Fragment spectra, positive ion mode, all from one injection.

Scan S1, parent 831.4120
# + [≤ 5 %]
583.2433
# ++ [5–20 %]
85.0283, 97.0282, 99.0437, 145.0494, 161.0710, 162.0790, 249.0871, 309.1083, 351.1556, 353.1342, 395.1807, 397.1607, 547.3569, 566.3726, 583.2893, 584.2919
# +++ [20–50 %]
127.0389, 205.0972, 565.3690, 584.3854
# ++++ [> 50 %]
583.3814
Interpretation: Small ions: 145.0494 C6H9O4+, 127.0389 C6H7O3+, 97.0282 C5H5O2+. Eluted at 12.7 min.

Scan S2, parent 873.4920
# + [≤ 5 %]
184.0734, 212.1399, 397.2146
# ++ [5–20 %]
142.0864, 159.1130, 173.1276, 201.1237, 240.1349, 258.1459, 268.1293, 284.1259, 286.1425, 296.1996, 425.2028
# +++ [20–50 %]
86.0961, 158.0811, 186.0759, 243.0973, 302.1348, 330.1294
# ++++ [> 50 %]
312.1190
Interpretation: Ion formula probably C39H69N8O14+. Confidence 0.56. Eluted at 12.6 min.

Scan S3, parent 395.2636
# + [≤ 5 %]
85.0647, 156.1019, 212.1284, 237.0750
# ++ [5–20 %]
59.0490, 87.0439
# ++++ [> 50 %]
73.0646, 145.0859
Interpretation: Ion formula probably C19H39O8+. Confidence 0.55. Eluted at 12.5 min.

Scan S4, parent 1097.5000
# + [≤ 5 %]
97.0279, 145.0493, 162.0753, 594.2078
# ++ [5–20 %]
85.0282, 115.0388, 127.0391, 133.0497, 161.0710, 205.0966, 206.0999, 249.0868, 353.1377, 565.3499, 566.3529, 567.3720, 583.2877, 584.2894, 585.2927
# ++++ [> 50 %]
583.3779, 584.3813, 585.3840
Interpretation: Small ions: 133.0497 C5H9O4+, 127.0391 C6H7O3+, 115.0388 C5H7O3+. Eluted at 12.1 min.

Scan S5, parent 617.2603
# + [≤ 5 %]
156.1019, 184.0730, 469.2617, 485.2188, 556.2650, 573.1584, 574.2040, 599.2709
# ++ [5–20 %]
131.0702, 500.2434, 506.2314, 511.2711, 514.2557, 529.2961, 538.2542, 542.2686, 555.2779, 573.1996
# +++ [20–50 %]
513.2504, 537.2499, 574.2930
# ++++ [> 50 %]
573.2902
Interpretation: Ion formula C33H37N4O8+; adduct and structure open. A better scan would help confirm this. Much of the strong signal is not assigned to this ion. Eluted at 11.9 min.

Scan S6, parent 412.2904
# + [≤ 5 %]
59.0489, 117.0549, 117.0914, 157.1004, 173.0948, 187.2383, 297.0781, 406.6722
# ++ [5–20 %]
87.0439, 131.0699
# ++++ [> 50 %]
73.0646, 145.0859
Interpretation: Ion formula probably C19H42NO8+. Confidence 0.81. Eluted at 12.5 min.

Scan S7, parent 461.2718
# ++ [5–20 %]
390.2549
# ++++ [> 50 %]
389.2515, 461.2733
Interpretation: Likely formula C21H42O9 ([M+Na]+, ion C21H42NaO9+). Confidence 0.78. Eluted at 11.8 min.
Chance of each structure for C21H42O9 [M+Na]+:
CC(O)COC(C)COC(C)COC(C)COC(C)COC(C)COCCC(=O)O (0.24)
CC(O)COC(C)COC(C)COC(C)COC(C)COC(C)COC(C)C(=O)O (in silico) (0.11)
something else (0.65)

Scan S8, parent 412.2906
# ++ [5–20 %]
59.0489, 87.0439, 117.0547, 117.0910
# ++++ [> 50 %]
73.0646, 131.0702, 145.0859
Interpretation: Ion formula probably C19H42NO8+. Confidence 0.81. Eluted at 12.4 min.

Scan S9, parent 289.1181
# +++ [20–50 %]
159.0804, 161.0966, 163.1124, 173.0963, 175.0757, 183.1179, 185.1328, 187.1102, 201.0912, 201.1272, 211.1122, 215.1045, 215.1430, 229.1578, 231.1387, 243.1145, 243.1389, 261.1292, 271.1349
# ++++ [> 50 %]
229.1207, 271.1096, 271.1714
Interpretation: Ion formula probably C15H17N2O4+. A better scan would help confirm this. Eluted at 12.1 min.

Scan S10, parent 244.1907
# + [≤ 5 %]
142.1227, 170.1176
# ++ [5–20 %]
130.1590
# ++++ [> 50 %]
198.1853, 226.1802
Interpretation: Losses from the precursor: H2O to 226.1802, CH2O2 to 198.1853. Tentatively 5-(dibutylamino)-5-oxopentanoic acid, CCCCN(CCCC)C(=O)CCCC(=O)O (C13H25NO3, [M+H]+). Class: Fatty Acyls. Confidence 0.52. Eluted at 12.7 min.
Chance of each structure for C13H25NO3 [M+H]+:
5-(dibutylamino)-5-oxopentanoic acid, CCCCN(CCCC)C(=O)CCCC(=O)O (0.52)
5-[bis(2-methylpropyl)amino]-5-oxopentanoic acid, CC(C)CN(CC(C)C)C(=O)CCCC(=O)O (0.05)
something else (0.43)

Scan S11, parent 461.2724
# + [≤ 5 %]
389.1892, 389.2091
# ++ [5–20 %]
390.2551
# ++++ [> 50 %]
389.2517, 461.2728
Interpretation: Likely formula C21H42O9 ([M+Na]+, ion C21H42NaO9+). Confidence 0.78. Eluted at 11.7 min.
Chance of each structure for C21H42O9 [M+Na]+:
CC(O)COC(C)COC(C)COC(C)COC(C)COC(C)COCCC(=O)O (0.24)
CC(O)COC(C)COC(C)COC(C)COC(C)COC(C)COC(C)C(=O)O (in silico) (0.11)
something else (0.65)

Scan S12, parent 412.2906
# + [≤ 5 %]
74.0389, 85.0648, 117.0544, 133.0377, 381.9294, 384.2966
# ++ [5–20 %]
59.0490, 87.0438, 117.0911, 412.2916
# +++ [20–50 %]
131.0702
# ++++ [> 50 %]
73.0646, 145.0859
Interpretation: Ion formula probably C19H42NO8+. Confidence 0.81. Eluted at 12.4 min.

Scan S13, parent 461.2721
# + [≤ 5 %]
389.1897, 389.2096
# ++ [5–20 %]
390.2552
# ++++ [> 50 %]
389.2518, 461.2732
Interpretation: Likely formula C21H42O9 ([M+Na]+, ion C21H42NaO9+). Confidence 0.78. Eluted at 11.7 min.
Chance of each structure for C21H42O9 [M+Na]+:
CC(O)COC(C)COC(C)COC(C)COC(C)COC(C)COCCC(=O)O (0.24)
CC(O)COC(C)COC(C)COC(C)COC(C)COC(C)COC(C)C(=O)O (in silico) (0.11)
something else (0.65)

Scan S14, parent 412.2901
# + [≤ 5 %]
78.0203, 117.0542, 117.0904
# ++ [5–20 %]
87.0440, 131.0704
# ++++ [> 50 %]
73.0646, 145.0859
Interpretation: Ion formula probably C19H42NO8+. Confidence 0.81. Eluted at 12.5 min.

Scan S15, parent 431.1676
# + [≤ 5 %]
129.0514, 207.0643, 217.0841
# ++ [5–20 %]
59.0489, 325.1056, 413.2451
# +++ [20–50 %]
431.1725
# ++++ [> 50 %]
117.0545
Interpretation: Small ions: 117.0545 C5H9O3+, 59.0489 C3H7O+. Eluted at 11.8 min.

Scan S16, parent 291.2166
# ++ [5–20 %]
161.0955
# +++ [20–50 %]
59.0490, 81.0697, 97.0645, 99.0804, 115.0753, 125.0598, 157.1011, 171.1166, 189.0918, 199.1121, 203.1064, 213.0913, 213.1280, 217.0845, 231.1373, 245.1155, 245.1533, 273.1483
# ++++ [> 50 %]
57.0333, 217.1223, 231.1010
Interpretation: Likely formula C15H30O5 ([M+H]+, ion C15H31O5+). Eluted at 11.7 min.

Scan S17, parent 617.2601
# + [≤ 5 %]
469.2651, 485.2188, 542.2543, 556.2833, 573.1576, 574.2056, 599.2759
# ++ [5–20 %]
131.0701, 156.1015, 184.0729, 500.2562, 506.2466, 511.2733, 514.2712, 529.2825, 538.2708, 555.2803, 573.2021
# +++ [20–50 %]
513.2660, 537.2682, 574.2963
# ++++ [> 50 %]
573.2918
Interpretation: Ion formula C33H37N4O8+; adduct and structure open. A better scan would help confirm this. Much of the strong signal is not assigned to this ion. Eluted at 11.9 min.

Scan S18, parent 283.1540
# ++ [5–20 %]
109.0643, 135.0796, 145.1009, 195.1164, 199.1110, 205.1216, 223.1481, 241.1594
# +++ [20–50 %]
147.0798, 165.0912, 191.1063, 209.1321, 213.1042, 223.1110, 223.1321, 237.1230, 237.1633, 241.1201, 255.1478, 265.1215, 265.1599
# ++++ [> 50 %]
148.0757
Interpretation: Losses from the precursor: C2H4O2 to 223.1321. Ion formula C15H23O5+; adduct and structure open. A better scan would help confirm this. Eluted at 12.4 min.

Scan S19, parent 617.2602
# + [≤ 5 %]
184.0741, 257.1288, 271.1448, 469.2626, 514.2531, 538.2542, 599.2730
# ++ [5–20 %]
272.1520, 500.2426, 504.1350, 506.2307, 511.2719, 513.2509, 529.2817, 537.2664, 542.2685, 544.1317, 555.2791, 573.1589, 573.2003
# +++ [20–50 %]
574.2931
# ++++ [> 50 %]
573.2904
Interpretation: Ion formula C33H37N4O8+; adduct and structure open. A better scan would help confirm this. Much of the strong signal is not assigned to this ion. Eluted at 11.8 min.

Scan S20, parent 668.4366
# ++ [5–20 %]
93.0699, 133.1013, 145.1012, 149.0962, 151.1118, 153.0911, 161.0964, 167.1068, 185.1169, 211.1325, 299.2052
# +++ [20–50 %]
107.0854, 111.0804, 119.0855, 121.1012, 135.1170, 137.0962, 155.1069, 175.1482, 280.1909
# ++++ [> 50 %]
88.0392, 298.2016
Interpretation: Ion formula probably C36H62NO10+. Confidence 0.85. Eluted at 12.6 min.

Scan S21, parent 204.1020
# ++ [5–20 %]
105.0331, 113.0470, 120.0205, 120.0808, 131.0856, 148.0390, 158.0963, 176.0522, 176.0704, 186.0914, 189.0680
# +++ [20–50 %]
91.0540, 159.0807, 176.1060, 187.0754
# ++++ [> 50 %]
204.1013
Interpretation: Losses from the precursor: NH3 to 187.0754, CO to 176.1060, CH3NO to 159.0807, C4H8 to 148.0390. Likely formula C12H13NO2 ([M+H]+, ion C12H14NO2+). Confidence 0.84. Eluted at 12.2 min.

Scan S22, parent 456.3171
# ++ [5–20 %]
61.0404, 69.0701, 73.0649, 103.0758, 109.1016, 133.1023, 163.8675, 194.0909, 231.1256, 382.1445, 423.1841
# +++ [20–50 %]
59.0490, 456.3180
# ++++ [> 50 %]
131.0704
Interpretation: Likely formula C21H42O9 ([M+NH4]+, ion C21H46NO9+). A better scan would help confirm this. Confidence 0.89. Eluted at 11.8 min.
Chance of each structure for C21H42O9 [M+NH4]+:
CC(O)COC(C)COC(C)COC(C)COC(C)COC(C)COC(C)C(=O)O (in silico) (0.11)
CC(O)COC(C)COC(C)COC(C)COC(C)COC(C)COCCC(=O)O (0.04)
something else (0.85)

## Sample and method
Source given for the study: environmental samples
Instrument: Q Exactive
Preparation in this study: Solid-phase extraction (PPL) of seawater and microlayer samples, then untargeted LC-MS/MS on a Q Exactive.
Extract: solid-phase extraction (PPL)
Setting: seaspray mesocosm
Material: total organic matter
Title: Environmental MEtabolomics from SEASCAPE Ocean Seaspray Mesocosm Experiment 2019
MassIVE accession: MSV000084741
